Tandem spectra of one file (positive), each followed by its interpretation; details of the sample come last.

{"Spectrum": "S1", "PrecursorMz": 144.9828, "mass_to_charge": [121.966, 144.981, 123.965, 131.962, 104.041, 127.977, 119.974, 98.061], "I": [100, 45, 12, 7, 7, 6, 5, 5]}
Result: Reads as inorganic or metal-containing ion. Confidence 0.80. RT = 8.3 min

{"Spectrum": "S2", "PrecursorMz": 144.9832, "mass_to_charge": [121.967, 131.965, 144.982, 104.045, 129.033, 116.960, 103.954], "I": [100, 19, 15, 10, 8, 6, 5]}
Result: Best ion formula, uncertain: C5H2N2NaS+. This scan alone may not settle the call. Much of the strong signal is not assigned to this ion. RT = 8.3 min

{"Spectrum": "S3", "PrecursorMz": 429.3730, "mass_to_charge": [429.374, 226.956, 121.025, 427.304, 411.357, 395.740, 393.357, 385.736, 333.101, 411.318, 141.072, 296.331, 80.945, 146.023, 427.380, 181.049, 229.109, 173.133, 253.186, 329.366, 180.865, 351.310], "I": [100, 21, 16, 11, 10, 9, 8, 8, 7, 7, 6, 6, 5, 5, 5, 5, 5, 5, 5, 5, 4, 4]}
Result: Best ion formula, uncertain: C29H49O2+. RT = 8.4 min

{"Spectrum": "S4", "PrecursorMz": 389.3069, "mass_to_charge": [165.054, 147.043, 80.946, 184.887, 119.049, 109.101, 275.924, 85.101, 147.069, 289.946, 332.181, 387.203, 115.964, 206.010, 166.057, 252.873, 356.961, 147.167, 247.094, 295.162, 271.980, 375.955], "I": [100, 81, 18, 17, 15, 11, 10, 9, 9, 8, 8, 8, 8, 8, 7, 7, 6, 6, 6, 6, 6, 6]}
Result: Best ion formula, uncertain: C25H41O3+. This scan alone may not settle the call. Confidence 0.71. RT = 8.4 min.
Possible structures for C25H40O3 [M+H]+ (probability): 3-(2-hexadecoxyphenyl)prop-2-enoic acid, CCCCCCCCCCCCCCCCOc1ccccc1C=CC(=O)O, p=11%; Hexadecyl 3-(4-hydroxyphenyl)prop-2-enoate, CCCCCCCCCCCCCCCCOC(=O)C=Cc1ccc(O)cc1, p=11%; 3-(4-hexadecoxyphenyl)prop-2-enoic acid, CCCCCCCCCCCCCCCCOc1ccc(C=CC(=O)O)cc1, p=7%; something else, p=71%
Peaks: 85.101 = C6H13+; 109.101 = C8H13+; 119.049 = C8H7O+; 147.043 = C9H7O2+; 165.054 = C9H9O3+

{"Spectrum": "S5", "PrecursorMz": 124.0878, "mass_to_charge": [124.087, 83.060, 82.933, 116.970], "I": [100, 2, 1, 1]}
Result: Best ion formula, uncertain: C6H10N3+. This scan alone may not settle the call. RT = 8.5 min

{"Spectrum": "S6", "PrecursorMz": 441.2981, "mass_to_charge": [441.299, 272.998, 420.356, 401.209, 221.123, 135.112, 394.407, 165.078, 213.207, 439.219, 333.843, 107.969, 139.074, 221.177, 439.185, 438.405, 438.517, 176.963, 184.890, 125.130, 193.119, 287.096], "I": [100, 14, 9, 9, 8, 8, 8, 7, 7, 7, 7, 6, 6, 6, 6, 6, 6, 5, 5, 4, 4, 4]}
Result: The ion is C26H42NaO4+. This ion alone may not settle the call. RT = 8.5 min

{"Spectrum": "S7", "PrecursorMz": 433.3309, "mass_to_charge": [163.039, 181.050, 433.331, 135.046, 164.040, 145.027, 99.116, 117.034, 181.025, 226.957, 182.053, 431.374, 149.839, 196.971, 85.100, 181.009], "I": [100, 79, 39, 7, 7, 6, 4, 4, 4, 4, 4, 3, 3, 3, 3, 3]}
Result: Best ion formula, uncertain: C27H45O4+. This scan alone may not settle the call. Confidence 0.81. RT = 8.5 min.
Peaks: 99.116 = C7H15+; 117.034 = C8H5O+; 163.039 = C9H7O3+; 181.050 = C9H9O4+; 433.331 = C27H45O4+ (precursor)

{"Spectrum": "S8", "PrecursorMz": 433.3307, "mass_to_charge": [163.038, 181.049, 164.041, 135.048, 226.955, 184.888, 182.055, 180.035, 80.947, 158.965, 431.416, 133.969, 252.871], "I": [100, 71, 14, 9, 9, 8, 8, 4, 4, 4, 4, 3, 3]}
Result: Best ion formula, uncertain: C27H45O4+. This scan alone may not settle the call. Confidence 0.81. RT = 8.6 min.
Peaks: 163.038 = C9H7O3+; 181.049 = C9H9O4+

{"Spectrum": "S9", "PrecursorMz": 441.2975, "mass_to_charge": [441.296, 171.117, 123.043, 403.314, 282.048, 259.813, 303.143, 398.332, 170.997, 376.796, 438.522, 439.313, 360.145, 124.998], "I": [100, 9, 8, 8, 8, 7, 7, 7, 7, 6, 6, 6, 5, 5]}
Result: The ion is C26H42NaO4+. This ion alone may not settle the call. RT = 8.6 min

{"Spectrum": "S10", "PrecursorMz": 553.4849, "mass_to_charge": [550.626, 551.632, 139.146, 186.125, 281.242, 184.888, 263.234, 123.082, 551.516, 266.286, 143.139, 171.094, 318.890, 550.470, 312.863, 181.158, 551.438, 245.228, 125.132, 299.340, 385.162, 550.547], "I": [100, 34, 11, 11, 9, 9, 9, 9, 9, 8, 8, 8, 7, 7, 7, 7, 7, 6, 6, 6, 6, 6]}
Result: Low-mass fragments fit 125.132 C9H17+. RT = 8.6 min

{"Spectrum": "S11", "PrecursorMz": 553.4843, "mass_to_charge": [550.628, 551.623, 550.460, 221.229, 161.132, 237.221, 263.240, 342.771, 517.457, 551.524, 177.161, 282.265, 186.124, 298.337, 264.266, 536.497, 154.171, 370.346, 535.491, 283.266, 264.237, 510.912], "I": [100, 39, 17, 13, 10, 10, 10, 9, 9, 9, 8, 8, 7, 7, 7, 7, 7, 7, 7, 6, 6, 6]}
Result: Low-mass fragments fit 161.132 C12H17+. RT = 8.6 min

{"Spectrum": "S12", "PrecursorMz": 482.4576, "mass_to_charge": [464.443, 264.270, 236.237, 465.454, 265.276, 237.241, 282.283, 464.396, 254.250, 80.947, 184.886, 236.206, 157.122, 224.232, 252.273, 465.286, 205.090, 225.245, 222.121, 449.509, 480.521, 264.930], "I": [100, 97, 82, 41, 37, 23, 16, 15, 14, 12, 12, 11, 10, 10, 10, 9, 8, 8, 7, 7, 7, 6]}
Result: Best ion formula, uncertain: C30H60NO3+. This ion alone may not settle the call. RT = 8.7 min

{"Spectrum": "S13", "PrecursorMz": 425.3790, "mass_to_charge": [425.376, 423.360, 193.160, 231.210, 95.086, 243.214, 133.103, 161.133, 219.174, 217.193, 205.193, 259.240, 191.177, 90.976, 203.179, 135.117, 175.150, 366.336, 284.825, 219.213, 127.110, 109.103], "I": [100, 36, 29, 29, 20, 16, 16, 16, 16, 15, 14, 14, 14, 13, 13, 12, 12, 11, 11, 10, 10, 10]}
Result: The ion is C30H49O+. RT = 8.7 min

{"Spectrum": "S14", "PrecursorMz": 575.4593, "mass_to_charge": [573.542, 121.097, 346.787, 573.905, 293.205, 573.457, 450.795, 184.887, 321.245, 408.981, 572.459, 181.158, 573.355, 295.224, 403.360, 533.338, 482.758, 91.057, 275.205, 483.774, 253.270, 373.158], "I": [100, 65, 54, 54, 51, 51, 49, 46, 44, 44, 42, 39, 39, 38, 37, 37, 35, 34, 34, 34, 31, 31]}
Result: Low-mass fragments fit 121.097 C4H13N2O2+. RT = 8.7 min

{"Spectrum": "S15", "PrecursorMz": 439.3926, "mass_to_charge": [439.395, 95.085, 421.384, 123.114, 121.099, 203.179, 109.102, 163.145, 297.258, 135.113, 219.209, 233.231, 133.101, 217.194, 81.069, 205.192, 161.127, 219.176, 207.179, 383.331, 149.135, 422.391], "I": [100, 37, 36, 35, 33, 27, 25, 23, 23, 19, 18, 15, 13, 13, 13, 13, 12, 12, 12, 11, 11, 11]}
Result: Best ion formula, uncertain: C31H51O+. RT = 8.8 min

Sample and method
Sample origin: Homo sapiens
Instrument: impact
Material: feces
Clinical group: healthy
Method: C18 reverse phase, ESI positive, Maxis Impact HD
Time: day 24
Extract: ethanol-water (9:1)
Data set: Malawi Legume Study
